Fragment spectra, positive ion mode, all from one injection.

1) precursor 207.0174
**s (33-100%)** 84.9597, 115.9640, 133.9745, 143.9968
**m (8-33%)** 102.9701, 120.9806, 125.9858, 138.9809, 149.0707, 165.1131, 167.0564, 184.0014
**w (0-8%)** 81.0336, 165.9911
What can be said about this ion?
Likely inorganic or metal-containing ion. Estimated probability 0.80. Retention time: 7.0 min.

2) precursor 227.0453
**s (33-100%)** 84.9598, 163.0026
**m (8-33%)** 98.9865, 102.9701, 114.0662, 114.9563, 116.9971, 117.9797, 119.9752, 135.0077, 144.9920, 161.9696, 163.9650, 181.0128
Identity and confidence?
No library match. Formula: undetermined. Retention time: 7.0 min.

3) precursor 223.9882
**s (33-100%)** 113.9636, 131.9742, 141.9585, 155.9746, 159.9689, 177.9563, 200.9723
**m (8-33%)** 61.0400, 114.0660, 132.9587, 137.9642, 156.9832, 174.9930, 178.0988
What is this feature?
Likely inorganic or metal-containing ion. Estimated probability 0.80. Retention time: 7.1 min.

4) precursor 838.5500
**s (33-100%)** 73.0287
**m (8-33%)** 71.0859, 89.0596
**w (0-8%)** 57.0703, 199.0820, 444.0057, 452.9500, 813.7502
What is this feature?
Tentatively CCCCCCCCCc1ccc(OCCOCCOCCOCCOCCOCCOCCOCCOCCOCCOCCOCCOCC(=O)OC)cc1 or a related isomer (C42H76O15, [M+NH4]+). A better scan would help confirm this. Estimated probability 0.51. Retention time: 7.1 min.
Candidates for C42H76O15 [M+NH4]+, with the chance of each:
  CCCCCCCCCc1ccc(OCCOCCOCCOCCOCCOCCOCCOCCOCCOCCOCCOCCOCCC(=O)O)cc1, p=0.14
  CCCCCCCCCc1ccc(OCCOCCOCCOCCOCCOCCOCCOCCOCCOCCOCCOCCOCCOC=O)cc1 (in silico), p=0.09
  CCCCCCCCCc1ccc(OCCOCCOCCOCCOCCOCCOCCOCCOCCOCCOCCOCCOCC(=O)OC)cc1, p=0.04
  none of these, p=0.73
Peak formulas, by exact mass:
  57.0703 C4H9+
  71.0859 C5H11+
  73.0287 C3H5O2+
  89.0596 C4H9O2+
  199.0820 C6H15O7+

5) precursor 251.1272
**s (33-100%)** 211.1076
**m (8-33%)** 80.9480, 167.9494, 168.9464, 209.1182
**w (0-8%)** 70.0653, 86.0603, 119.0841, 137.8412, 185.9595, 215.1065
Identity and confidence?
Best ion formula, uncertain: C14H19O4+. This spectrum alone may not be enough to confirm it. Some main peaks are unassigned, so the spectrum may be mixed. Retention time: 7.0 min.

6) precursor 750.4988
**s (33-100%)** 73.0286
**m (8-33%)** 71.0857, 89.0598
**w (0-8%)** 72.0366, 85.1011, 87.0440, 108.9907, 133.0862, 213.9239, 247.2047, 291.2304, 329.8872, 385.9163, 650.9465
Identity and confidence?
Ion C38H72NO13+, likely [M+NH4]+ of C38H68O13; structure open. Class: Phenol ethers. Estimated probability 0.84. Retention time: 7.1 min.
Candidates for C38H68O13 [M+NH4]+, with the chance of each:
  CCCCCCCCCc1ccc(OCCOCCOCCOCCOCCOCCOCCOCCOCCOCCOCCC(=O)O)cc1, p=0.13
  CCCCCCCCCc1ccc(OCCOCCOCCOCCOCCOCCOCCOCCOCCOCCOCC(=O)OC)cc1, p=0.10
  CCCCCCCCCc1ccc(OCCOCCOCCOCCOCCOCCOCCOCCOCCOCCOCCOC=O)cc1 (in silico), p=0.10
  none of these, p=0.67
Peak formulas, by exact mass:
  71.0857 C5H11+
  73.0286 C3H5O2+
  85.1011 C6H13+
  87.0440 C4H7O2+
  89.0598 C4H9O2+
  133.0862 C6H13O3+
  247.2047 C17H27O+

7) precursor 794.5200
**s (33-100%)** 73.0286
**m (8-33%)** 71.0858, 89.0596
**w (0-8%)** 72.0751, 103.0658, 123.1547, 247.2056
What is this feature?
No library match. Formula: undetermined. By mass alone: 89.0596 C4H9O2+, 73.0286 C3H5O2+, 71.0858 C5H11+. Retention time: 7.1 min.

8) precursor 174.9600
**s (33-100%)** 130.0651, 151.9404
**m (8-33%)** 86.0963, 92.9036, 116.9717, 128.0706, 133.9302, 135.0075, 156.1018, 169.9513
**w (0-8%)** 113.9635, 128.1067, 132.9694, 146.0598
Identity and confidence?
Likely inorganic or metal-containing ion. A better scan would help confirm this. Estimated probability 0.78. Retention time: 7.1 min.

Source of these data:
Source: Homo sapiens
Mass spectrometer: Q Exactive
Preparation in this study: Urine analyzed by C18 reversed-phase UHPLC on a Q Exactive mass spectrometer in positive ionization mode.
Sample: method: C18 RP-UHPLC positive mode, Q Exactive; material: urine; clinical group: type 1 diabetes
Study: SEED Grants - - Urine
Tags: GNPS, Urine, SEED Grants, Metabolomics
